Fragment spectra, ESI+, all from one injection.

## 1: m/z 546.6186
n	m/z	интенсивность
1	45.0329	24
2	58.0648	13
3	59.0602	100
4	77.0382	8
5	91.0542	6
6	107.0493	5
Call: By mass alone: 91.0542 C7H7+, 77.0382 C6H5+, 59.0602 C2H7N2+, 58.0648 C3H8N+. tR 315 s.

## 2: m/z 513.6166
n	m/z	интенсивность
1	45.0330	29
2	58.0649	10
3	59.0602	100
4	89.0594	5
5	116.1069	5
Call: By mass alone: 89.0594 C4H9O2+, 59.0602 C2H7N2+, 58.0649 C3H8N+. tR 316 s.

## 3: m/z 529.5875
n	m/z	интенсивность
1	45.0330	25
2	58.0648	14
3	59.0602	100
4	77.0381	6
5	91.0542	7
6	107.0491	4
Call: By mass alone: 91.0542 C7H7+, 59.0602 C2H7N2+, 58.0648 C3H8N+. tR 316 s.

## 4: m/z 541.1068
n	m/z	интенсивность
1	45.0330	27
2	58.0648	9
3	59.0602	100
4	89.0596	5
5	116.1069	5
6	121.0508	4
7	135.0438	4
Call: By mass alone: 89.0596 C4H9O2+, 59.0602 C2H7N2+, 58.0648 C3H8N+. tR 316 s.

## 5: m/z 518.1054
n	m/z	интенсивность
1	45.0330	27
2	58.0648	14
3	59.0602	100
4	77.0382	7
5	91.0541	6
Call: By mass alone: 91.0541 C7H7+, 77.0382 C6H5+, 59.0602 C2H7N2+, 58.0648 C3H8N+. tR 317 s.

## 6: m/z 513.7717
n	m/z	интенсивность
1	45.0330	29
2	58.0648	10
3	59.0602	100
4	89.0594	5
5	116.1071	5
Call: By mass alone: 116.1071 C6H14NO+, 89.0594 C4H9O2+, 59.0602 C2H7N2+, 58.0648 C3H8N+. tR 317 s.

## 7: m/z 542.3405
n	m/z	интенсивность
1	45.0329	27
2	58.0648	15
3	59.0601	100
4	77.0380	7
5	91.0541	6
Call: By mass alone: 91.0541 C7H7+, 59.0601 C2H7N2+, 58.0648 C3H8N+. Candidate ion formulas, none certain: C31H48N3O3S+ 0.09. tR 317 s.

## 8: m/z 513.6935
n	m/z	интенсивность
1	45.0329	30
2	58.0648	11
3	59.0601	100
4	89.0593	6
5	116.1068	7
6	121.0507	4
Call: By mass alone: 116.1068 C6H14NO+, 89.0593 C4H9O2+, 59.0601 C2H7N2+, 58.0648 C3H8N+. tR 318 s.

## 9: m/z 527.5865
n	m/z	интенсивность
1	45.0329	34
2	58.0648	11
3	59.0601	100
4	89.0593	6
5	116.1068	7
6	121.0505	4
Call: By mass alone: 116.1068 C6H14NO+, 89.0593 C4H9O2+, 59.0601 C2H7N2+, 58.0648 C3H8N+. tR 319 s.

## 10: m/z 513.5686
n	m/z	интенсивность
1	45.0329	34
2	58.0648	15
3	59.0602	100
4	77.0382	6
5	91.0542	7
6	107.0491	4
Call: By mass alone: 91.0542 C7H7+, 59.0602 C2H7N2+, 58.0648 C3H8N+. tR 320 s.

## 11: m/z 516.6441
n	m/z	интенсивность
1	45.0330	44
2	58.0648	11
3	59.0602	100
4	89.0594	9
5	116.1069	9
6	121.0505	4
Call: By mass alone: 116.1069 C6H14NO+, 89.0594 C4H9O2+, 59.0602 C2H7N2+, 58.0648 C3H8N+. tR 320 s.

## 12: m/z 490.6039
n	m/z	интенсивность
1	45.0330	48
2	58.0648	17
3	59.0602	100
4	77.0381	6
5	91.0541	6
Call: By mass alone: 91.0541 C7H7+, 59.0602 C2H7N2+, 58.0648 C3H8N+. tR 321 s.

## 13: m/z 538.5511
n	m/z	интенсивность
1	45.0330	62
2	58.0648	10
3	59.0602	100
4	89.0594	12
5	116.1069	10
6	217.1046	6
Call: By mass alone: 116.1069 C6H14NO+, 89.0594 C4H9O2+, 59.0602 C2H7N2+, 58.0648 C3H8N+. tR 322 s.

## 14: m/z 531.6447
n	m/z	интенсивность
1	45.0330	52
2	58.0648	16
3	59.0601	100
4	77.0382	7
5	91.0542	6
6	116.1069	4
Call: By mass alone: 91.0542 C7H7+, 59.0601 C2H7N2+, 58.0648 C3H8N+. tR 322 s.

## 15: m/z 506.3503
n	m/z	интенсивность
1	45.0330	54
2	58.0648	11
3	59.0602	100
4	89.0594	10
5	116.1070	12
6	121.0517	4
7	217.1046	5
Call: By mass alone: 116.1070 C6H14NO+, 89.0594 C4H9O2+, 59.0602 C2H7N2+, 58.0648 C3H8N+. tR 323 s.

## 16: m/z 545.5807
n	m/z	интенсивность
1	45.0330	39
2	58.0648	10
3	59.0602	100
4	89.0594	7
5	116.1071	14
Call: By mass alone: 116.1071 C6H14NO+, 89.0594 C4H9O2+, 59.0602 C2H7N2+, 58.0648 C3H8N+. tR 323 s.

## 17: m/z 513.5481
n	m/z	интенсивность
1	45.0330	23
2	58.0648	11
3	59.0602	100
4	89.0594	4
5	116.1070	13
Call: By mass alone: 116.1070 C6H14NO+, 59.0602 C2H7N2+, 58.0648 C3H8N+. tR 324 s.

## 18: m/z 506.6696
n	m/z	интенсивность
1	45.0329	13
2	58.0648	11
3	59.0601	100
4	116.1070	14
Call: By mass alone: 116.1070 C6H14NO+, 59.0601 C2H7N2+, 58.0648 C3H8N+. tR 325 s.

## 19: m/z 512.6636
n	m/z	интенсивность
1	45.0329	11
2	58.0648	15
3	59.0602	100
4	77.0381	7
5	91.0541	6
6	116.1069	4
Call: By mass alone: 91.0541 C7H7+, 59.0602 C2H7N2+, 58.0648 C3H8N+. tR 325 s.

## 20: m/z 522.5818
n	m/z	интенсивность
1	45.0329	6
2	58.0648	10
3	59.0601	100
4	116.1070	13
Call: By mass alone: 116.1070 C6H14NO+, 59.0601 C2H7N2+, 58.0648 C3H8N+. tR 326 s.

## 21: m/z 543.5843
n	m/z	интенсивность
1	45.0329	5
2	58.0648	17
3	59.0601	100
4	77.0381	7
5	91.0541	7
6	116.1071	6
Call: By mass alone: 116.1071 C6H14NO+, 91.0541 C7H7+, 59.0601 C2H7N2+, 58.0648 C3H8N+. tR 327 s.

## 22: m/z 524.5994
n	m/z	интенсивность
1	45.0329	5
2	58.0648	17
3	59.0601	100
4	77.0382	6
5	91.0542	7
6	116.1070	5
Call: By mass alone: 116.1070 C6H14NO+, 91.0542 C7H7+, 77.0382 C6H5+, 59.0601 C2H7N2+, 58.0648 C3H8N+. tR 327 s.

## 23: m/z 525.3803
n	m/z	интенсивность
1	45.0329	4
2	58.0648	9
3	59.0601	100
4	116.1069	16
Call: By mass alone: 116.1069 C6H14NO+, 59.0601 C2H7N2+, 58.0648 C3H8N+. tR 328 s.

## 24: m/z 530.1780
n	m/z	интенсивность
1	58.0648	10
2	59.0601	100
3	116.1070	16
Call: By mass alone: 116.1070 C6H14NO+, 59.0601 C2H7N2+, 58.0648 C3H8N+. tR 329 s.

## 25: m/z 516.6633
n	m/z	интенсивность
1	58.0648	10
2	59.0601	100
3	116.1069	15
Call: By mass alone: 116.1069 C6H14NO+, 59.0601 C2H7N2+, 58.0648 C3H8N+. tR 329 s.

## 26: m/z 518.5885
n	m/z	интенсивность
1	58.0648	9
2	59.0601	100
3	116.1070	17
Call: By mass alone: 116.1070 C6H14NO+, 59.0601 C2H7N2+, 58.0648 C3H8N+. tR 330 s.

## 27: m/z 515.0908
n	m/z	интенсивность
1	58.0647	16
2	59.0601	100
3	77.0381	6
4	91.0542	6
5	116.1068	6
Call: By mass alone: 116.1068 C6H14NO+, 91.0542 C7H7+, 59.0601 C2H7N2+, 58.0647 C3H8N+. tR 330 s.

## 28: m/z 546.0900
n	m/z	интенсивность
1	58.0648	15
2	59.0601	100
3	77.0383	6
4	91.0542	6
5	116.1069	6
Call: By mass alone: 116.1069 C6H14NO+, 91.0542 C7H7+, 77.0383 C6H5+, 59.0601 C2H7N2+, 58.0648 C3H8N+. tR 331 s.

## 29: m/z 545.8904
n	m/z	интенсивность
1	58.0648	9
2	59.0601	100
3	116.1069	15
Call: By mass alone: 116.1069 C6H14NO+, 59.0601 C2H7N2+, 58.0648 C3H8N+. tR 332 s.

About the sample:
Source given for the study: Water
Study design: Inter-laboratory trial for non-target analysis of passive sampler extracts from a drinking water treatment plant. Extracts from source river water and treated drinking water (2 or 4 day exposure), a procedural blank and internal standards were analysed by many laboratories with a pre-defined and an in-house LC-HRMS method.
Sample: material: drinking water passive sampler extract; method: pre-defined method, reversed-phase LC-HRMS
